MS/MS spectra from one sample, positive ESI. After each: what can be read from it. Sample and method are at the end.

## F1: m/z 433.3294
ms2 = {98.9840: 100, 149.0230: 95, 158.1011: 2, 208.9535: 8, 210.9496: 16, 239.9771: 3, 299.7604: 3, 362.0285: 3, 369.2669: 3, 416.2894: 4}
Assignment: Ion formula probably C27H45O4+. Some main peaks are unassigned, so the spectrum may be mixed. Retention 40.1 min.

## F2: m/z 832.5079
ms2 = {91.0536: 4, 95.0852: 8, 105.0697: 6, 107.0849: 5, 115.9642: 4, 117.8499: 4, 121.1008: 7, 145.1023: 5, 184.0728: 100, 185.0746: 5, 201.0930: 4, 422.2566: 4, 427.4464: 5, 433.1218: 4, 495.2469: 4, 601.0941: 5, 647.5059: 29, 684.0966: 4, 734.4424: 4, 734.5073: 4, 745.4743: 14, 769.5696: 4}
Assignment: Likely formula C46H74NO10P ([M+H]+, ion C46H75NO10P+). Retention 40.2 min.
Assigned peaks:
  m/z 734.5073 C42H73NO7P+
  m/z 184.0728 C5H15NO4P+
  m/z 121.1008 C9H13+
  m/z 107.0849 C8H11+
  m/z 105.0697 C8H9+
  m/z 95.0852 C7H11+
  m/z 91.0536 C7H7+

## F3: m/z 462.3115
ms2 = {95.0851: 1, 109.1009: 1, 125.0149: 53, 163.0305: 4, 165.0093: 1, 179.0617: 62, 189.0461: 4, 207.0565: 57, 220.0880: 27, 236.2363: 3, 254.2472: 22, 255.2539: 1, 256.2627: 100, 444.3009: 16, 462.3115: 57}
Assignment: Mass differences fit H2O to 444.3009. Formula candidates: C27H45NO3P+ (score 0.84, explains 100%); C28H45ClNO2+ (score 0.16, explains 100%). If right, neutral C27H44NO3P, [M+H]+. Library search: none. Retention 40.3 min.

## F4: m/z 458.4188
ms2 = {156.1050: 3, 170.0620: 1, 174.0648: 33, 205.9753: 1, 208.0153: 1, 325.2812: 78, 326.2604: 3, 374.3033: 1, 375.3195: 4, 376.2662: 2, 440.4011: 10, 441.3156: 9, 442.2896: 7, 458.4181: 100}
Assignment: Ion formula C27H56NO4+; adduct and structure open. This scan alone may not settle the call. Some main peaks are unassigned, so the spectrum may be mixed. Retention 40.4 min.

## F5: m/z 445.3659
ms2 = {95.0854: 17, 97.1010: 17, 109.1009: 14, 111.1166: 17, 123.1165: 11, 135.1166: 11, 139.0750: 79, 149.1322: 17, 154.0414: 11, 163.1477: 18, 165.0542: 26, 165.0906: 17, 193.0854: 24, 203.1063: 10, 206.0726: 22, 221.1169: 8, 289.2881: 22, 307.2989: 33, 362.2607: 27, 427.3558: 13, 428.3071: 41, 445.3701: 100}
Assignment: Mass differences fit H2O to 427.3558. By mass alone: 163.1477 C12H19+, 149.1322 C11H17+, 135.1166 C10H15+, 123.1165 C9H15+, 111.1166 C8H15+, 109.1009 C8H13+, 97.1010 C7H13+, 95.0854 C7H11+. Formula: undetermined. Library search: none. Retention 40.4 min.

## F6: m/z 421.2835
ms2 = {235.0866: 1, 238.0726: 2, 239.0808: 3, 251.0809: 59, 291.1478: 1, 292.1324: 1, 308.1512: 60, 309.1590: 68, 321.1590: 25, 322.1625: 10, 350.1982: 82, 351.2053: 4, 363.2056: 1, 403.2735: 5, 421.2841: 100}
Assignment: [M+H]+ of C27H36N2O2; a weak lead is 1-(2-ethylhexylamino)-4-(pentylamino)anthracene-9,10-dione, CCCCCNc1ccc(NCC(CC)CCCC)c2c1C(=O)c1ccccc1C2=O or something close to it. Class: Anthracenes. Retention 40.5 min.
Assigned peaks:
  m/z 421.2841 C27H37N2O2+ precursor
  m/z 403.2735 C27H35N2O+
  m/z 351.2053 C22H27N2O2+
  m/z 350.1982 C22H26N2O2+•
  m/z 321.1590 C20H21N2O2+
  m/z 309.1590 C19H21N2O2+
  m/z 308.1512 C19H20N2O2+•
  m/z 251.0809 C15H11N2O2+
Candidates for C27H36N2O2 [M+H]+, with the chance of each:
  CCCCCCCCNc1ccc(NCCCCC)c2c1C(=O)c1ccccc1C2=O (in silico) (0.14)
  1-(2-ethylhexylamino)-4-(pentylamino)anthracene-9,10-dione, CCCCCNc1ccc(NCC(CC)CCCC)c2c1C(=O)c1ccccc1C2=O (0.06)
  CCCCC(CC)CNc1ccc(NCCC(C)C)c2c1C(=O)c1ccccc1C2=O (0.04)
  other (0.76)

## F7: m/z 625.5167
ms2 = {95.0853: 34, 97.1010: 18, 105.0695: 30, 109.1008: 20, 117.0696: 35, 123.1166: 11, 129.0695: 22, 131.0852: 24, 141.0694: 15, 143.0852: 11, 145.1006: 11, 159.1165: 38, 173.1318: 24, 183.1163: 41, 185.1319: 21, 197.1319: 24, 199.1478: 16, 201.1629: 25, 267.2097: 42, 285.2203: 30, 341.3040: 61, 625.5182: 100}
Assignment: Likely formula C41H70O5 ([M+H-H2O]+, ion C41H69O4+). Class: Glycerolipids. Retention 40.6 min.
Assigned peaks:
  m/z 625.5182 C41H69O4+ precursor
  m/z 341.3040 C21H41O3+
  m/z 285.2203 C20H29O+
  m/z 267.2097 C20H27+
  m/z 201.1629 C15H21+
  m/z 199.1478 C15H19+
  m/z 197.1319 C15H17+
  m/z 185.1319 C14H17+
  m/z 183.1163 C14H15+
  m/z 173.1318 C13H17+
  m/z 159.1165 C12H15+
  m/z 145.1006 C11H13+
  m/z 143.0852 C11H11+
  m/z 141.0694 C11H9+
  m/z 131.0852 C10H11+
  m/z 129.0695 C10H9+
  m/z 123.1166 C9H15+
  m/z 117.0696 C9H9+
  m/z 109.1008 C8H13+
  m/z 105.0695 C8H9+
  m/z 97.1010 C7H13+
  m/z 95.0853 C7H11+

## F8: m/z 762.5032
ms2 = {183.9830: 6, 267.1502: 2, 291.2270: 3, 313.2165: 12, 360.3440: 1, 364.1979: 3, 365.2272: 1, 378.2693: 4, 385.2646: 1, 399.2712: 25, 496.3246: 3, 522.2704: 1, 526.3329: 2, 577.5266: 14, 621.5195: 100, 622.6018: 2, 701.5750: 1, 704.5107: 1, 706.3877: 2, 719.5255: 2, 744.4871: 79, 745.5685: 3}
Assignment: Ion formula C43H73NO8P+; adduct and structure open. This scan alone may not settle the call. Retention 40.7 min.

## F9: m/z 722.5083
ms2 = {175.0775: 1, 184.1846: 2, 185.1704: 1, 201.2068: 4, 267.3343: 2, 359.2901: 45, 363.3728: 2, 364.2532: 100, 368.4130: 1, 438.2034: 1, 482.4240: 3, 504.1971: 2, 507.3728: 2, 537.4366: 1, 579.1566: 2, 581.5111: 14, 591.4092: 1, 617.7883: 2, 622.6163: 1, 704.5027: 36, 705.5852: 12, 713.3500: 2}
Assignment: Ion formula probably C41H73NO7P+. Class: Glycerophospholipids. Retention 40.7 min.
Assigned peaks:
  m/z 704.5027 C41H71NO6P+

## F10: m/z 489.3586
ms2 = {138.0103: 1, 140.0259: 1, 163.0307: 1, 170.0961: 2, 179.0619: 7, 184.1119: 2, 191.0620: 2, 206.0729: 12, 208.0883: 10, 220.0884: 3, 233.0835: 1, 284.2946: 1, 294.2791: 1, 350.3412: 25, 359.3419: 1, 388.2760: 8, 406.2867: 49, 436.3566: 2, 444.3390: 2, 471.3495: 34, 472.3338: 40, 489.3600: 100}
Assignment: Mass differences fit NH3 to 472.3338, H2O to 471.3495. Formula candidates: C30H50ClN2O+ (score 0.27, explains 100%). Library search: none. Retention 41.1 min.

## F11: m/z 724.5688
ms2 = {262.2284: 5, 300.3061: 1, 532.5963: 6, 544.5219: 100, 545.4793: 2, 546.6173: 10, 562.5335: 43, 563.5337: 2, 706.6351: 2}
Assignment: A weak lead: HexCer 36:3;O2, C42H77NO8, [M+H]+. This scan alone may not settle the call. Retention 41.1 min.
Assigned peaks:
  m/z 562.5335 C40H68N+
  m/z 544.5219 C37H68O2+•

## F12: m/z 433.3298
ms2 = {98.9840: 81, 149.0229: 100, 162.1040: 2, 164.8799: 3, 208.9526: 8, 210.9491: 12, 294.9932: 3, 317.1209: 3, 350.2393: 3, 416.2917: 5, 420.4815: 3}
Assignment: Ion formula probably C27H45O4+. Retention 41.2 min.
Assigned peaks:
  m/z 149.0229 C8H5O3+
Candidates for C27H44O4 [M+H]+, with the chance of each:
  2-O-decyl 1-O-nonyl benzene-1,2-dicarboxylate, CCCCCCCCCCOC(=O)c1ccccc1C(=O)OCCCCCCCCC (0.16)
  other (0.84)

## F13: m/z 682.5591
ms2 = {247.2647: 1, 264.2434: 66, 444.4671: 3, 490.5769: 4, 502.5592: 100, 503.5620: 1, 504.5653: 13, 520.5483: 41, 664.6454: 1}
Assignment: Ion formula C40H76NO7+; adduct and structure open. This scan alone may not settle the call. Retention 41.2 min.

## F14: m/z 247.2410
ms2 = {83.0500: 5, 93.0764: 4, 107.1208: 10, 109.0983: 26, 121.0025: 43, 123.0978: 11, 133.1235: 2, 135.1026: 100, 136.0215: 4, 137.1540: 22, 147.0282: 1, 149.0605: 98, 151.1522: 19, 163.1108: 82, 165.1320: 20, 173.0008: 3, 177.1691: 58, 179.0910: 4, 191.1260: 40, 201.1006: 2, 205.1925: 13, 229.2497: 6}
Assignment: Ion formula C18H31+; adduct and structure open. This scan alone may not settle the call. Some main peaks are unassigned, so the spectrum may be mixed. Retention 41.5 min.

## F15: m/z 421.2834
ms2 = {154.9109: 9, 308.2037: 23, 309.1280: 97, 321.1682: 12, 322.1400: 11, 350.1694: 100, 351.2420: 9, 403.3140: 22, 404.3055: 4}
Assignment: Ion formula C27H37N2O2+; adduct and structure open. This scan alone may not settle the call. Retention 41.6 min.

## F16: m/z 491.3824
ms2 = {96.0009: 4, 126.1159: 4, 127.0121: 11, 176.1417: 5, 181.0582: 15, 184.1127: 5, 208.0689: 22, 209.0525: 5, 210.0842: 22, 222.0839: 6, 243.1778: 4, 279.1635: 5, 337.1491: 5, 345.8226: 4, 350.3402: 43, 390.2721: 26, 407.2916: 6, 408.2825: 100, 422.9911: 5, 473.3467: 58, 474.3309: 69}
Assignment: Ion formula probably C29H51N2O4+. This scan alone may not settle the call. Some main peaks are unassigned, so the spectrum may be mixed. Retention 41.7 min.

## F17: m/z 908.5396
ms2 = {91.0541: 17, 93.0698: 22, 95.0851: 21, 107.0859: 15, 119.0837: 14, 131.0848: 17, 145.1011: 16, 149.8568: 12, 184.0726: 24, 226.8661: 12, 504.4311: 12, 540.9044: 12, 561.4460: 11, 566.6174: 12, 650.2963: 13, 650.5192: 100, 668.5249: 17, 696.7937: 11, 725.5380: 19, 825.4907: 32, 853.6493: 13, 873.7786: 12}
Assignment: By mass alone: 145.1011 C11H13+, 131.0848 C10H11+, 107.0859 C8H11+, 95.0851 C7H11+, 93.0698 C7H9+, 91.0541 C7H7+. Formula: undetermined. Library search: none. Retention 41.7 min.

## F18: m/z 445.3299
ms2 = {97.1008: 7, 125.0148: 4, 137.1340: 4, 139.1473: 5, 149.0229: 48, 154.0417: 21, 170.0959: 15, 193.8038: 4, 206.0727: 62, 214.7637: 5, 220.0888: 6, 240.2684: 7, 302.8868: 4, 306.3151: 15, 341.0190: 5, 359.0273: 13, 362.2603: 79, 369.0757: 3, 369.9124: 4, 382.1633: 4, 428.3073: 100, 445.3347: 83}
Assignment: By mass alone: 170.0959 C12H12N+, 97.1008 C7H13+. Formula: undetermined. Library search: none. Retention 42.1 min.

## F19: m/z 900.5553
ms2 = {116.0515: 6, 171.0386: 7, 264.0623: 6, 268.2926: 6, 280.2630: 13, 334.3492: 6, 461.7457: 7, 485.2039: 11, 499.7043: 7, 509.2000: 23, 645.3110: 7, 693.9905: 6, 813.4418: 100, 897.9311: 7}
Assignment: Ion formula probably C47H83NO13P+. Another ion of the same compound would help confirm this. Retention 42.1 min.

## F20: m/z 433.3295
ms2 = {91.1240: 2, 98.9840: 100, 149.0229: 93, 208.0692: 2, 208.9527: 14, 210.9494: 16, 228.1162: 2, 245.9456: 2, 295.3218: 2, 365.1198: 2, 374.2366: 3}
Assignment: Ion formula probably C27H45O4+. Some main peaks are unassigned, so the spectrum may be mixed. Retention 42.2 min.

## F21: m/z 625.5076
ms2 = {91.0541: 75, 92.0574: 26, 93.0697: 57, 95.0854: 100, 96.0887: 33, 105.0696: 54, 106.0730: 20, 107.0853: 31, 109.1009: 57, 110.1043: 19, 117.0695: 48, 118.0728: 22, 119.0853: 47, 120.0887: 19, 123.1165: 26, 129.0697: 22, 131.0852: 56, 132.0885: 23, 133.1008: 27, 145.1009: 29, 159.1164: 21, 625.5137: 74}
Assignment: By mass alone: 159.1164 C12H15+, 145.1009 C11H13+, 133.1008 C10H13+, 131.0852 C10H11+, 129.0697 C10H9+, 123.1165 C9H15+, 119.0853 C9H11+, 117.0695 C9H9+, 109.1009 C8H13+, 107.0853 C8H11+, 105.0696 C8H9+, 95.0854 C7H11+, 93.0697 C7H9+, 91.0541 C7H7+. Formula: undetermined. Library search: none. Retention 42.3 min.

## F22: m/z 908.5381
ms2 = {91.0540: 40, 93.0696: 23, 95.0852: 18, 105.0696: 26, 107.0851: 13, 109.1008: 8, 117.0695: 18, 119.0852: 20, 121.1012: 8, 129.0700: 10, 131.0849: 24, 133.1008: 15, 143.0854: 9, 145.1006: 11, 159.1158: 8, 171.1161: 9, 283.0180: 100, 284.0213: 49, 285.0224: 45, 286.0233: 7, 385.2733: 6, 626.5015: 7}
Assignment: By mass alone: 171.1161 C13H15+, 159.1158 C12H15+, 145.1006 C11H13+, 143.0854 C11H11+, 133.1008 C10H13+, 131.0849 C10H11+, 129.0700 C10H9+, 121.1012 C9H13+, 119.0852 C9H11+, 117.0695 C9H9+, 109.1008 C8H13+, 107.0851 C8H11+, 105.0696 C8H9+, 95.0852 C7H11+, 93.0696 C7H9+, 91.0540 C7H7+. Formula: undetermined. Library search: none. Retention 42.6 min.

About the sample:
Source: Mus musculus
MS platform: LTQ Orbitrap Velos
Study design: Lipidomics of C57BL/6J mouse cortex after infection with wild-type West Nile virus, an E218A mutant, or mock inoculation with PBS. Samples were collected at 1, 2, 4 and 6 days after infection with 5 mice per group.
This injection: strain: C57BL/6J; method: LC-MS/MS lipidomics, positive mode, C18 150 mm; time: 2 days; extract: MPLEx chloroform/methanol, lipid phase; treatment: wild-type West Nile virus; material: brain cortex
Project: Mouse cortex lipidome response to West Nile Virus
Keywords: omics, lipidomics, WNV
